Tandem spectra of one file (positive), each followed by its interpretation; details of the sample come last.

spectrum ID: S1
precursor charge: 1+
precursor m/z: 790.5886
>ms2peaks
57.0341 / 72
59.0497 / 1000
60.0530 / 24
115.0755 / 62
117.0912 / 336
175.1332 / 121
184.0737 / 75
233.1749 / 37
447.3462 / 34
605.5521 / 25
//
[M+NH4]+ of C39H80O14, probably CC(O)COC(C)COC(C)COC(C)COC(C)COC(C)COC(C)COC(C)COC(C)COC(C)COC(C)COC(C)COC(C)CO. Likely class: Organooxygen compounds. Eluted at 309 s.
Ranked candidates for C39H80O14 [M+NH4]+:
CC(O)COC(C)COC(C)COC(C)COC(C)COC(C)COC(C)COC(C)COC(C)COC(C)COC(C)COC(C)COC(C)CO: 77%
other: 23%
Fragment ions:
175.1332 = C9H19O3+
117.0912 = C6H13O2+
115.0755 = C6H11O2+
59.0497 = C3H7O+
57.0341 = C3H5O+

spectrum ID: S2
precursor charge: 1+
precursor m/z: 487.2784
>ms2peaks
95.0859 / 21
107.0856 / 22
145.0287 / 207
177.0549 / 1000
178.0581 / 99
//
Ranked ion formulas (unconfirmed): C27H39N2O6+ (score 0.08, explains 100%). Eluted at 309 s.

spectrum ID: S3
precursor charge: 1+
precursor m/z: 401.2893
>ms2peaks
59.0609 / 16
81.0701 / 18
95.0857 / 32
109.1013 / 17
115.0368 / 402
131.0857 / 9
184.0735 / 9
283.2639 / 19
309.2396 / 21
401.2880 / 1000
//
Ion C20H42NaO6+, likely [M+Na]+ of C20H42O6; structure open. Eluted at 306 s.
Fragment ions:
401.2880 = C20H42NaO6+ (precursor)
309.2396 = C17H34NaO3+ loss of C3H8O3
283.2639 = C18H35O2+
115.0368 = C3H8NaO3+
109.1013 = C8H13+
95.0857 = C7H11+
81.0701 = C6H9+

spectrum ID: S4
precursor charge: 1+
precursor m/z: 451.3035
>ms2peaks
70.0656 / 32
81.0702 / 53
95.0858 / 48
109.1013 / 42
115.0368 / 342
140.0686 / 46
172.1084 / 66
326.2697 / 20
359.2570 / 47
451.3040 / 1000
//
Ion C24H44NaO6+, likely [M+Na]+ of C24H44O6; structure open. Eluted at 310 s.
Fragment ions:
451.3040 = C24H44NaO6+ (precursor)
115.0368 = C3H8NaO3+
109.1013 = C8H13+
95.0858 = C7H11+
81.0702 = C6H9+

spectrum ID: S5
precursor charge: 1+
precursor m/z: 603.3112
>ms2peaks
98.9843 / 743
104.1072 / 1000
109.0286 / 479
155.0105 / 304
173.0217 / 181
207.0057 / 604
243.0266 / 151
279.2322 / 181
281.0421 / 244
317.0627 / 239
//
Low-mass fragments fit 104.1072 C5H14NO+. Possible markers: 104.1072 (choline). Eluted at 303 s.

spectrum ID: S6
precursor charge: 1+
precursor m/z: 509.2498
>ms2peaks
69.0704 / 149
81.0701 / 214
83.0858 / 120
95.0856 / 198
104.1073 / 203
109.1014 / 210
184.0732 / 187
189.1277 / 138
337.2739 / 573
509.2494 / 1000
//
Ranked ion formulas (unconfirmed): C25H37N2O9+ (score 0.21, explains 95%). Low-mass fragments fit 109.1014 C8H13+, 104.1073 C5H14NO+, 95.0856 C7H11+, 83.0858 C6H11+, 81.0701 C6H9+, 69.0704 C5H9+. Possible markers: 104.1073 (choline). Eluted at 309 s.

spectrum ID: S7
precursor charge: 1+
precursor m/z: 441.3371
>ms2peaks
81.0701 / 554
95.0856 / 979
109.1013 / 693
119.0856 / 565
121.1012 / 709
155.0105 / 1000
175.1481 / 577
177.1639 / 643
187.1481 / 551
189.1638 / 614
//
The ion is C29H45O3+. This scan alone may not settle the call. Eluted at 304 s.
Ranked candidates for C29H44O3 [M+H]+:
CC1C(=O)CCC2(C)C1CCC1(C)C2CCC2C3=CC(C)(C)CCC3(C(=O)O)CCC21C: 5%
1-Norbetulonic acid, C=C(C)C1CCC2(C(=O)O)CCC3(C)C(CCC4C5(C)CC(=O)C(C)(C)C5CCC43C)C12: 4%
Akebonic Acid, C=C1CCC2(C(=O)O)CCC3(C)C(=CCC4C5(C)CCC(O)C(C)(C)C5CCC43C)C2C1: 3%
other: 88%
Fragment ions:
189.1638 = C14H21+
187.1481 = C14H19+
177.1639 = C13H21+
175.1481 = C13H19+
121.1012 = C9H13+
119.0856 = C9H11+
109.1013 = C8H13+
95.0856 = C7H11+
81.0701 = C6H9+

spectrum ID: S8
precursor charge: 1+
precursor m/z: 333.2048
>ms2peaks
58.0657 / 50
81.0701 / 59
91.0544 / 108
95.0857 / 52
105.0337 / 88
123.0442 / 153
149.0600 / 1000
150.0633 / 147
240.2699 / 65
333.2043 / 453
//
Tentative composition C20H29O4+. The call may need more than this one scan. Eluted at 310 s.
Ranked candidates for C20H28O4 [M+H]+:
CC(C)(O)c1ccc2c(c1)C(O)CC1C(C)(C(=O)O)CCCC21C: 11%
CC12CCC3C(C(C(=O)O)C=C4CC(O)CCC43C)C1CCC2=O: 3%
other: 86%
Fragment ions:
333.2043 = C20H29O4+ (precursor)
149.0600 = C9H9O2+
123.0442 = C7H7O2+
105.0337 = C7H5O+
95.0857 = C7H11+
91.0544 = C7H7+
81.0701 = C6H9+

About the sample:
Source: Mus musculus
MS platform: QExactive
Study design: Male DBA/2J mice were treated chronically with paroxetine, an SSRI antidepressant, or vehicle for two weeks. Fecal pellets were collected after 1 and 2 weeks to test how the drug changes the fecal metabolome, especially bile acids.
Time: 1 week
Material: feces
Strain: DBA/2J
Dataset: Mouse Paroxetine administration
